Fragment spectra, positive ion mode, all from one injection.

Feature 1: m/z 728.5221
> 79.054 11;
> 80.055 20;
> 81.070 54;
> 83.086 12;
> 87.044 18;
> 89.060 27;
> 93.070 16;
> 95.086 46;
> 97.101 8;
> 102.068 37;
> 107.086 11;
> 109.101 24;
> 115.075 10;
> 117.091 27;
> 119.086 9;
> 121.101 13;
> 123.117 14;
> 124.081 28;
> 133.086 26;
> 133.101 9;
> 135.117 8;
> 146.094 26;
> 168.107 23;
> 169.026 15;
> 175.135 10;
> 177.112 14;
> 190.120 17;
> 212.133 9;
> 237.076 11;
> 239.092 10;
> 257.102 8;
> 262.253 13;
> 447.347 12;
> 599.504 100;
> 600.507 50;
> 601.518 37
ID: Tentative composition C40H75NO8P+. It comes off at 394 s.
Peaks: 79.054: C6H7+; 81.070: C6H9+; 83.086: C6H11+; 87.044: C4H7O2+; 93.070: C7H9+; 95.086: C7H11+; 97.101: C7H13+; 107.086: C8H11+; 109.101: C8H13+; 115.075: C6H11O2+; 117.091: C6H13O2+; 119.086: C9H11+; 121.101: C9H13+; 123.117: C9H15+; 133.101: C10H13+; 135.117: C10H15+; 169.026: C4H10O5P+; 175.135: C12H17N+•; 237.076: C12H13O5+; 239.092: C12H15O5+; 262.253: C18H32N+; 447.347: C28H47O4+; 599.504: C39H67O4+; 601.518: C39H69O4+
Candidates for C40H71O8P [M+NH4]+, with the chance of each: 0.13 CCCCCC=CCC=CCCCCCCCC(=O)OCC(COP(=O)(O)OC)OC(=O)CCCCCCCC=CCC=CCCCCC; 0.87 other

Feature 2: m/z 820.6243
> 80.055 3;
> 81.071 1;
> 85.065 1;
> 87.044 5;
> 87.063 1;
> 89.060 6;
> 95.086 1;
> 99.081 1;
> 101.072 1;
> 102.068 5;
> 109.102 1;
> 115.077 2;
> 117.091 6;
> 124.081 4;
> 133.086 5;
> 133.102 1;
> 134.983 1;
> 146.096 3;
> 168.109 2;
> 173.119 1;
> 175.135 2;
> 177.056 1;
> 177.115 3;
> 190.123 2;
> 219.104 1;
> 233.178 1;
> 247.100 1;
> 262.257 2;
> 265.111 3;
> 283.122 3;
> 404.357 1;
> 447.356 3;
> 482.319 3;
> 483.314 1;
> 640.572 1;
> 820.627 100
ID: Tentative composition C48H87NO7P+. A better scan would help confirm this. It comes off at 391 s.
Peaks: 81.071: C6H9+; 85.065: C5H9O+; 87.044: C4H7O2+; 95.086: C7H11+; 99.081: C6H11O+; 117.091: C6H13O2+; 146.096: C10H12N+; 173.119: C12H15N+•; 175.135: C12H17N+•; 190.123: C12H16NO+; 219.104: C16H13N+•; 233.178: C15H23NO+•; 247.100: C17H13NO+•; 265.111: C17H15NO2+•; 283.122: C17H17NO3+•; 820.627: C48H87NO7P+ precursor

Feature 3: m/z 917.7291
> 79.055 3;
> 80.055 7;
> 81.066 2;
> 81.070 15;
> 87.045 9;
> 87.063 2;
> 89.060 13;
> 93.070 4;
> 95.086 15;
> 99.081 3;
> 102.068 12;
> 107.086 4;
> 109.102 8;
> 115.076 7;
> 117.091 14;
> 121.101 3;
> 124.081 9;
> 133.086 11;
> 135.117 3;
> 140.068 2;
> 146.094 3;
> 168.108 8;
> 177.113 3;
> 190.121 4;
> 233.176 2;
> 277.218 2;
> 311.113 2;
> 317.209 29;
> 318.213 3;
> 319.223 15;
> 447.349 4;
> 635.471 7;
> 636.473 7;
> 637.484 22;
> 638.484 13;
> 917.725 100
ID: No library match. No formula scored well. Small ions: 135.117 C10H15+, 133.086 C6H13O3+, 121.101 C9H13+, 117.091 C6H13O2+, 115.076 C6H11O2+, 109.102 C8H13+, 107.086 C8H11+, 99.081 C6H11O+, 95.086 C7H11+, 93.070 C7H9+, 89.060 C4H9O2+, 87.045 C4H7O2+, 81.070 C6H9+, 79.055 C6H7+. Commonly read as 133.086 (polyethylene glycol unit), 89.060 (polyethylene glycol unit), though other structures fit. It comes off at 404 s.

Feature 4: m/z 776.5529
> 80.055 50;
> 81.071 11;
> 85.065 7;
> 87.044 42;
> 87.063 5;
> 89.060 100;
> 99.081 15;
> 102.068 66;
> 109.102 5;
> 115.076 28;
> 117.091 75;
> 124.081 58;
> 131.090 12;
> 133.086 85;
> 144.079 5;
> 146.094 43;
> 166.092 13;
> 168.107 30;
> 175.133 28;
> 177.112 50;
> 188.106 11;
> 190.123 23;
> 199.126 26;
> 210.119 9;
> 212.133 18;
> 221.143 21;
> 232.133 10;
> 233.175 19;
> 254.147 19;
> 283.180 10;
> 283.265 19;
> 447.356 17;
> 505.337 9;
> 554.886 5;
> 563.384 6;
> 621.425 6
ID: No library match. No formula scored well. Small ions: 115.076 C6H11O2+, 109.102 C8H13+, 89.060 C4H9O2+, 87.044 C4H7O2+, 85.065 C5H9O+. Commonly read as 89.060 (polyethylene glycol unit), though other structures fit. It comes off at 400 s.

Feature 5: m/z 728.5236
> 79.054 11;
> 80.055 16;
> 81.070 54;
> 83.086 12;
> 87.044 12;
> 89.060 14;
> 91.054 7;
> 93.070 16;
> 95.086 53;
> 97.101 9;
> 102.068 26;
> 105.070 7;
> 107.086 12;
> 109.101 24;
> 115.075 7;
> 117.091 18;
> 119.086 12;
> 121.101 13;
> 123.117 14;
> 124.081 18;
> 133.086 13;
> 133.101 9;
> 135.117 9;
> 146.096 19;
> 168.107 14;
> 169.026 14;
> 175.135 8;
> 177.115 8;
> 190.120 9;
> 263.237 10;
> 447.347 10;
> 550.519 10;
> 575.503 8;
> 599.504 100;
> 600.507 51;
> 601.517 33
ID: Tentative composition C40H75NO8P+. It comes off at 400 s.
Peaks: 79.054: C6H7+; 81.070: C6H9+; 83.086: C6H11+; 87.044: C4H7O2+; 91.054: C7H7+; 93.070: C7H9+; 95.086: C7H11+; 97.101: C7H13+; 105.070: C8H9+; 107.086: C8H11+; 109.101: C8H13+; 115.075: C6H11O2+; 117.091: C6H13O2+; 119.086: C9H11+; 121.101: C9H13+; 123.117: C9H15+; 133.101: C10H13+; 135.117: C10H15+; 146.096: C10H12N+; 169.026: C4H10O5P+; 263.237: C18H31O+; 447.347: C28H47O4+; 550.519: C35H68NO3+; 575.503: C37H67O4+; 599.504: C39H67O4+; 601.517: C39H69O4+
Candidates for C40H71O8P [M+NH4]+, with the chance of each: 0.13 CCCCCC=CCC=CCCCCCCCC(=O)OCC(COP(=O)(O)OC)OC(=O)CCCCCCCC=CCC=CCCCCC; 0.87 other

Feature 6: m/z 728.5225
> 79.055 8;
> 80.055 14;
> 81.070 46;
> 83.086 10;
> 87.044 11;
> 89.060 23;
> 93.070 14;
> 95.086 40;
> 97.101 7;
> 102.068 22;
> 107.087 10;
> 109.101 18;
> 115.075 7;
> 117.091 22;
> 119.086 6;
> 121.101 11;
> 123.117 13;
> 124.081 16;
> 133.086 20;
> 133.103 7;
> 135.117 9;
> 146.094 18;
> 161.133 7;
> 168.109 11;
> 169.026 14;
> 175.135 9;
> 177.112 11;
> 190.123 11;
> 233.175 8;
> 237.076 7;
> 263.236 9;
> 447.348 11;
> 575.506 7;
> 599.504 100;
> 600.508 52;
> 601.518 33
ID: Tentative composition C40H75NO8P+. It comes off at 388 s.
Peaks: 79.055: C6H7+; 81.070: C6H9+; 83.086: C6H11+; 87.044: C4H7O2+; 93.070: C7H9+; 95.086: C7H11+; 97.101: C7H13+; 109.101: C8H13+; 115.075: C6H11O2+; 117.091: C6H13O2+; 119.086: C9H11+; 121.101: C9H13+; 123.117: C9H15+; 135.117: C10H15+; 161.133: C12H17+; 169.026: C4H10O5P+; 190.123: C12H16NO+; 233.175: C12H25O4+; 237.076: C12H13O5+; 263.236: C18H31O+; 447.348: C28H47O4+; 575.506: C37H67O4+; 599.504: C39H67O4+; 601.518: C39H69O4+
Candidates for C40H71O8P [M+NH4]+, with the chance of each: 0.13 CCCCCC=CCC=CCCCCCCCC(=O)OCC(COP(=O)(O)OC)OC(=O)CCCCCCCC=CCC=CCCCCC; 0.87 other

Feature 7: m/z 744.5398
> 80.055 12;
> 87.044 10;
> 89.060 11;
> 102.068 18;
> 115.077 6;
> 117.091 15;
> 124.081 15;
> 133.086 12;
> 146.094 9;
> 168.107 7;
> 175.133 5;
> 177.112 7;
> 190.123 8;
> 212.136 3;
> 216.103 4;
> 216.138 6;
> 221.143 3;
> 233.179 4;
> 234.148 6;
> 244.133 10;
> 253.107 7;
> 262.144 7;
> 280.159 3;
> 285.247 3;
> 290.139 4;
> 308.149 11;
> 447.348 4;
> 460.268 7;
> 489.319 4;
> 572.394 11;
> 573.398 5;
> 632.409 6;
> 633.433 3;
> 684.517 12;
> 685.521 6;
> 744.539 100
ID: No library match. No formula scored well. Losses from the precursor: C2H4O2 to 684.517. Small ions: 133.086 C6H13O3+, 117.091 C6H13O2+, 89.060 C4H9O2+, 87.044 C4H7O2+. Commonly read as 133.086 (polyethylene glycol unit), 89.060 (polyethylene glycol unit), though other structures fit. It comes off at 402 s.

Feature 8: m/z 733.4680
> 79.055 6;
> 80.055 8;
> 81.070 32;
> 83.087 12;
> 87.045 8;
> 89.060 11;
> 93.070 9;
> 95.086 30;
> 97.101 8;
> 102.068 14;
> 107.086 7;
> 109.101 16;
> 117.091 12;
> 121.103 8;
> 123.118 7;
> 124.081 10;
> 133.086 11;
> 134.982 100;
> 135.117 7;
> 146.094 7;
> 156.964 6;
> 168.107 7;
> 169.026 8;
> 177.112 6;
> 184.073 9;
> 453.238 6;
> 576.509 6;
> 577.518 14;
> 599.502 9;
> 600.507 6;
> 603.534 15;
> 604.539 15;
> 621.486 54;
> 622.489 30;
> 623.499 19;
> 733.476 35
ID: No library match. No formula scored well. Small ions: 135.117 C10H15+, 133.086 C6H13O3+, 117.091 C6H13O2+, 109.101 C8H13+, 107.086 C8H11+, 97.101 C7H13+, 95.086 C7H11+, 93.070 C7H9+, 89.060 C4H9O2+, 81.070 C6H9+, 79.055 C6H7+. It comes off at 400 s.

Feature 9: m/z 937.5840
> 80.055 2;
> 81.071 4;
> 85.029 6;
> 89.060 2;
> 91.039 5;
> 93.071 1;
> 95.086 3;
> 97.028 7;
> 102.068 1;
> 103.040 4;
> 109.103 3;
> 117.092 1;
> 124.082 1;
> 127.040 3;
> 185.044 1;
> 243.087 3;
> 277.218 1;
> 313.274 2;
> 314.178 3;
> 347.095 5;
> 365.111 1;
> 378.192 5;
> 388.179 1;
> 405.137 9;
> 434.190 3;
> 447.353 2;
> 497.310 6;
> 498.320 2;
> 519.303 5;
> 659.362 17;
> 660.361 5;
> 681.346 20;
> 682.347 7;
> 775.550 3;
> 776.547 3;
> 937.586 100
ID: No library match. No formula scored well. Small ions: 95.086 C7H11+, 93.071 C7H9+, 91.039 C3H7O3+, 89.060 C4H9O2+, 85.029 C4H5O2+. It comes off at 388 s.

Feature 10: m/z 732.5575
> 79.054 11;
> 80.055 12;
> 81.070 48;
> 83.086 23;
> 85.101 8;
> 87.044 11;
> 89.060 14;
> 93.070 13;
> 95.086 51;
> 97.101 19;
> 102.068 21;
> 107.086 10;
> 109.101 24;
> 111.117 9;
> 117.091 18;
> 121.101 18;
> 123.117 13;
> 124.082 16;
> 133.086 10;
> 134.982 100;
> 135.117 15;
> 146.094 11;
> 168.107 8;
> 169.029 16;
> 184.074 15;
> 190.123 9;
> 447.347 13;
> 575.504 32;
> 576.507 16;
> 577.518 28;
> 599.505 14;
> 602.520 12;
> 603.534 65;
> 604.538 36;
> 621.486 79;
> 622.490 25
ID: Tentative composition C40H79NO8P+. It comes off at 389 s.
Peaks: 79.054: C6H7+; 81.070: C6H9+; 83.086: C6H11+; 85.101: C6H13+; 87.044: C4H7O2+; 93.070: C7H9+; 95.086: C7H11+; 97.101: C7H13+; 107.086: C8H11+; 109.101: C8H13+; 111.117: C8H15+; 117.091: C6H13O2+; 121.101: C9H13+; 123.117: C9H15+; 135.117: C10H15+; 184.074: C5H15NO4P+; 190.123: C12H16NO+; 575.504: C37H67O4+; 577.518: C37H69O4+; 599.505: C39H67O4+; 603.534: C39H71O4+; 621.486: C34H70O7P+

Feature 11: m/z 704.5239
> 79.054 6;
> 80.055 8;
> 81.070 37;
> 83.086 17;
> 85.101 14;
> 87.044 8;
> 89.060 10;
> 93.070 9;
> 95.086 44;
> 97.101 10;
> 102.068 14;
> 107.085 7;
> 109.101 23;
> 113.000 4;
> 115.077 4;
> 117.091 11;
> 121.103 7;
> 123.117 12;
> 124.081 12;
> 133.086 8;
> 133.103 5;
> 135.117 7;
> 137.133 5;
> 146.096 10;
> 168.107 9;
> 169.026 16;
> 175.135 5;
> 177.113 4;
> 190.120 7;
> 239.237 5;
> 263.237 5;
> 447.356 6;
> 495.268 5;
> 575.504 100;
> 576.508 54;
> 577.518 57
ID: C38H75NO8P+; most likely C38H71O8P as [M+NH4]+. No structure assigned. It comes off at 390 s.
Peaks: 79.054: C6H7+; 81.070: C6H9+; 83.086: C6H11+; 85.101: C6H13+; 87.044: C4H7O2+; 93.070: C7H9+; 95.086: C7H11+; 97.101: C7H13+; 107.085: C8H11+; 109.101: C8H13+; 113.000: CH6O4P+; 117.091: C6H13O2+; 123.117: C9H15+; 135.117: C10H15+; 137.133: C10H17+; 169.026: C4H10O5P+; 239.237: C16H31O+; 263.237: C18H31O+; 575.504: C37H67O4+; 577.518: C37H69O4+
Candidates for C38H71O8P [M+NH4]+, with the chance of each: 0.30 CCCCCC=CCC=CCCCCCCCC(=O)OC(COC(=O)CCCCCCCCCCCCCCC)COP(=O)(O)OC; 0.04 CCCCCC=CCC=CCCCCCCCC(=O)OCC(COP(=O)(O)OC)OC(=O)CCCCCCCCCCCCCCC (in silico); 0.66 other

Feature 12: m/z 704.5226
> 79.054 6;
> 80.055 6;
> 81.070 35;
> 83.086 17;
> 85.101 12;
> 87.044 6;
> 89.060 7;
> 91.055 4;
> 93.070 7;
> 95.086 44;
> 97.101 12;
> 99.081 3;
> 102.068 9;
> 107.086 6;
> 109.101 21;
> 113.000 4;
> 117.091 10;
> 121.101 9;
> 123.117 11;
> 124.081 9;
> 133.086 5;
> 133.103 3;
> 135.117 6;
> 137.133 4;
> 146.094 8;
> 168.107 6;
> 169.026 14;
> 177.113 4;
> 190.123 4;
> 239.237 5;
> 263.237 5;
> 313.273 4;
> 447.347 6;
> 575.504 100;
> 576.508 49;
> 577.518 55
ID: C38H75NO8P+; most likely C38H71O8P as [M+NH4]+. No structure assigned. Class: Glycerophospholipids. It comes off at 396 s.
Peaks: 79.054: C6H7+; 81.070: C6H9+; 83.086: C6H11+; 85.101: C6H13+; 87.044: C4H7O2+; 93.070: C7H9+; 95.086: C7H11+; 97.101: C7H13+; 107.086: C8H11+; 109.101: C8H13+; 113.000: CH6O4P+; 117.091: C6H13O2+; 121.101: C9H13+; 123.117: C9H15+; 135.117: C10H15+; 137.133: C10H17+; 169.026: C4H10O5P+; 190.123: C12H16NO+; 239.237: C16H31O+; 263.237: C18H31O+; 575.504: C37H67O4+; 577.518: C37H69O4+
Candidates for C38H71O8P [M+NH4]+, with the chance of each: 0.30 CCCCCC=CCC=CCCCCCCCC(=O)OC(COC(=O)CCCCCCCCCCCCCCC)COP(=O)(O)OC; 0.04 CCCCCC=CCC=CCCCCCCCC(=O)OCC(COP(=O)(O)OC)OC(=O)CCCCCCCCCCCCCCC (in silico); 0.66 other

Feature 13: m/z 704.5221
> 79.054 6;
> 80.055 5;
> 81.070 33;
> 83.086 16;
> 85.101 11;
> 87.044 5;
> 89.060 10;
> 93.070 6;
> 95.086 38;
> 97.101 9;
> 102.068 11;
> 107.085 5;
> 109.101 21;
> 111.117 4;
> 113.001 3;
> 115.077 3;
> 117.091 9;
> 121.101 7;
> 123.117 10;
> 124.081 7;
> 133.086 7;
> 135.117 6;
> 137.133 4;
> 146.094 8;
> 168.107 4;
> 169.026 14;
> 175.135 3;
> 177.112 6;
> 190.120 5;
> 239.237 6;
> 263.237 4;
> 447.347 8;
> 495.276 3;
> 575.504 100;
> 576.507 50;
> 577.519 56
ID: C38H75NO8P+; most likely C38H71O8P as [M+NH4]+. No structure assigned. Class: Glycerophospholipids. It comes off at 402 s.
Peaks: 79.054: C6H7+; 81.070: C6H9+; 83.086: C6H11+; 85.101: C6H13+; 87.044: C4H7O2+; 93.070: C7H9+; 95.086: C7H11+; 97.101: C7H13+; 107.085: C8H11+; 109.101: C8H13+; 117.091: C6H13O2+; 121.101: C9H13+; 123.117: C9H15+; 135.117: C10H15+; 169.026: C4H10O5P+; 239.237: C16H31O+; 575.504: C37H67O4+; 577.519: C37H69O4+
Candidates for C38H71O8P [M+NH4]+, with the chance of each: 0.30 CCCCCC=CCC=CCCCCCCCC(=O)OC(COC(=O)CCCCCCCCCCCCCCC)COP(=O)(O)OC; 0.04 CCCCCC=CCC=CCCCCCCCC(=O)OCC(COP(=O)(O)OC)OC(=O)CCCCCCCCCCCCCCC (in silico); 0.66 other

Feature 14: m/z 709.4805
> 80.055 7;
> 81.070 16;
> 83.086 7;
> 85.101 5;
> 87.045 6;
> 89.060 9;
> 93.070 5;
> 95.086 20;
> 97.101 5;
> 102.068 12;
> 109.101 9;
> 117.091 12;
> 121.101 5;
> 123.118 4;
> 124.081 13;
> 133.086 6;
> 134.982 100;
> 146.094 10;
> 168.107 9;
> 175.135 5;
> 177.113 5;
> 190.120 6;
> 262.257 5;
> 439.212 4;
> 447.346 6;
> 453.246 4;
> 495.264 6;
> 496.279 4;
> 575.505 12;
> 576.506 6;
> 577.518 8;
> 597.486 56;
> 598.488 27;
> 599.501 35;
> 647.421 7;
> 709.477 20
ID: [M+Na]+ of C38H71O8P; a weak lead is CCCCCC=CCC=CCCCCCCCCCC(=O)OC(COC(=O)CCCCCCCCCCCCC)COP(=O)(O)OC or something close to it. It comes off at 392 s.
Peaks: 81.070: C6H9+; 83.086: C6H11+; 85.101: C6H13+; 87.045: C4H7O2+; 93.070: C7H9+; 95.086: C7H11+; 97.101: C7H13+; 109.101: C8H13+; 117.091: C6H13O2+; 121.101: C9H13+; 134.982: CH5NaO4P+; 575.505: C37H67O4+; 599.501: C37H68NaO4+; 709.477: C38H71NaO8P+ precursor
Candidates for C38H71O8P [M+Na]+, with the chance of each: 0.21 CCCCCC=CCC=CCCCCCCCC(=O)OC(COC(=O)CCCCCCCCCCCCCCC)COP(=O)(O)OC; 0.04 CCCC=CCC=CCCCCCCCC(=O)OC(COC(=O)CCCCCCCCCCCCCCCCC)COP(=O)(O)OC; 0.03 CCCCCC=CCC=CCCCCCCCCCC(=O)OC(COC(=O)CCCCCCCCCCCCC)COP(=O)(O)OC; 0.03 CCCCCCC=CCC=CCCCCCCCC(=O)OC(COC(=O)CCCCCCCCCCCCCC)COP(=O)(O)OC; 0.69 other

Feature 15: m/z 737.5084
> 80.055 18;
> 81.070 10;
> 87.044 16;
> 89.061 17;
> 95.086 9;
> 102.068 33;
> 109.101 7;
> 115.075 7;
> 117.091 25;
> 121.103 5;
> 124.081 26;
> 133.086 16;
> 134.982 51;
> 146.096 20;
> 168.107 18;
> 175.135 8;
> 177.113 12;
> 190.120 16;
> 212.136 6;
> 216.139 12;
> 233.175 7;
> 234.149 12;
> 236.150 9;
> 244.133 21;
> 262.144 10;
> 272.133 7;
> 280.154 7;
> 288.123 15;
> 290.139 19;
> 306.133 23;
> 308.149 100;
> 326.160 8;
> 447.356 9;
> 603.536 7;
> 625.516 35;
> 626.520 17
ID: Tentative composition C40H75NaO8P+. A better scan would help confirm this. It comes off at 398 s.

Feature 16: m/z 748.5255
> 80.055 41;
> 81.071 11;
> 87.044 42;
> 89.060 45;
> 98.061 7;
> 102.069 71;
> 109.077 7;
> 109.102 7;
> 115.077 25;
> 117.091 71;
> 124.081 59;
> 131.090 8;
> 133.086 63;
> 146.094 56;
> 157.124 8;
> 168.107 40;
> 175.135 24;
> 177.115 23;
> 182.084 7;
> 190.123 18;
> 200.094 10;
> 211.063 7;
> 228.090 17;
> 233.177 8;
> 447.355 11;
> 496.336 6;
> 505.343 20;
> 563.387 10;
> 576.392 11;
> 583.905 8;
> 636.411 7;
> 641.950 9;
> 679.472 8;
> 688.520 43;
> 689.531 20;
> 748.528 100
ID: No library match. No formula scored well. Small ions: 109.102 C8H13+, 109.077 C6H9N2+, 89.060 C4H9O2+, 87.044 C4H7O2+, 81.071 C6H9+. Commonly read as 89.060 (polyethylene glycol unit), though other structures fit. It comes off at 393 s.

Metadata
Sample origin: Zea mays
Instrument: Q-Exactive
Preparation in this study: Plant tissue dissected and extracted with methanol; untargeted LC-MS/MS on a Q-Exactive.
Extract: methanol
Treatment: untreated control
Material: corn plant tissue
Project: Corn-Bacillus Interaction V
